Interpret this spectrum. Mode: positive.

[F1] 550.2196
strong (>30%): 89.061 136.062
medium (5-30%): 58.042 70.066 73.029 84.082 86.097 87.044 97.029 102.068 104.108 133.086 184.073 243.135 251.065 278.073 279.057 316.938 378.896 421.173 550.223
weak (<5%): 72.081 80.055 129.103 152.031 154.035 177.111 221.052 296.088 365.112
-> Ion C24H37N3NaO8S+, likely [M+Na]+ of C24H37N3O8S; structure open. Class: Carboxylic acids and derivatives. Another ion of the same compound would help confirm this.
Annotated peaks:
m/z 70.066 C4H8N+
m/z 72.081 C4H10N+
m/z 73.029 C3H5O2+
m/z 84.082 C5H10N+
m/z 86.097 C5H12N+
m/z 87.044 C4H7O2+
m/z 89.061 C4H9O2+
m/z 97.029 C5H5O2+
m/z 104.108 C5H14NO+
m/z 129.103 C6H13N2O+
m/z 133.086 C6H13O3+
m/z 136.062 C4H10NO4+
m/z 154.035 C3H8NO6+
m/z 184.073 C7H10N3O3+
m/z 243.135 C11H19N2O4+
m/z 550.223 C24H37N3NaO8S+ precursor

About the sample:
Source given for the study: Rattus norvegicus
Instrument: Thermo Q Exactive HF-X Orbitrap
Method: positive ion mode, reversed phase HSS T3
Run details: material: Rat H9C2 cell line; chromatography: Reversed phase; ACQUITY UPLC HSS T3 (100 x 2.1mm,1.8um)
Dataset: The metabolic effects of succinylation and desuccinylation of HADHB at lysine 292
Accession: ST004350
